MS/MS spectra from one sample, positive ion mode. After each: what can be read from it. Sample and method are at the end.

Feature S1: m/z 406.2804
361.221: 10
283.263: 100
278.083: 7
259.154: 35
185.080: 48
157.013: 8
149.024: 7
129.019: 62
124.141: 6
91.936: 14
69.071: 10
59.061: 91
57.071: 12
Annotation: Tentative composition C20H40NO7+. Confidence 0.61. Elutes at 2.7 min.
Assigned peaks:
  m/z 57.071 C4H9+
  m/z 69.071 C5H9+
  m/z 129.019 C5H5O4+
  m/z 149.024 C8H5O3+
  m/z 157.013 C6H5O5+
  m/z 185.080 C9H13O4+
  m/z 259.154 C13H23O5+
  m/z 283.263 C18H35O2+
  m/z 361.221 C18H33O7+
Chance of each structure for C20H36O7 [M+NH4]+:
  0.19 CCCCCCOC(=O)C(O)(CC(=O)OCCCC)CC(=O)OCCCC
  0.09 CCCCCCOC(=O)CC(O)(CC(=O)OCCCC)C(=O)OCCCC (in silico)
  0.72 none of these

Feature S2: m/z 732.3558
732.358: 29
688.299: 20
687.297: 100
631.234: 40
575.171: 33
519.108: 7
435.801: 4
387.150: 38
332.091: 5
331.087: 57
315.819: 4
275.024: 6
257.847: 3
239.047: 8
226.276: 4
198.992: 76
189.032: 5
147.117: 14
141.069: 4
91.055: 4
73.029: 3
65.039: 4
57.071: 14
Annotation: Low-mass fragments fit 147.117 C11H15+, 57.071 C4H9+. Elutes at 2.8 min.

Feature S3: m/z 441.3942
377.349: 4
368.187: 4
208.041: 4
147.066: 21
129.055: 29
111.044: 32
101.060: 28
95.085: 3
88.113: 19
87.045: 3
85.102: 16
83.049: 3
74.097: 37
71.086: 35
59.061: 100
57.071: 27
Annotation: C27H53O4+; most likely C27H52O4 as [M+H]+. No structure assigned. Confidence 0.89. Elutes at 2.8 min.
Assigned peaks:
  m/z 57.071 C4H9+
  m/z 71.086 C5H11+
  m/z 85.102 C6H13+
  m/z 101.060 C5H9O2+
  m/z 111.044 C6H7O2+
  m/z 129.055 C6H9O3+
  m/z 147.066 C6H11O4+
Chance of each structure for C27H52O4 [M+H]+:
  0.14 CCCCCCCCCCCCCOC(=O)CCCCC(=O)OCCCCCCCC (in silico)
  0.86 none of these

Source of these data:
Species: Homo sapiens
Study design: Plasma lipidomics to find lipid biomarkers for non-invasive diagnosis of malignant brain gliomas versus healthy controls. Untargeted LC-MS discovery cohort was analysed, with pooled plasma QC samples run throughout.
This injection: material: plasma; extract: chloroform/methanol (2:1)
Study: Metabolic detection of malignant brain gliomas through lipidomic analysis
Tags: Malignant brain gliomas, Lipidomics
Accession: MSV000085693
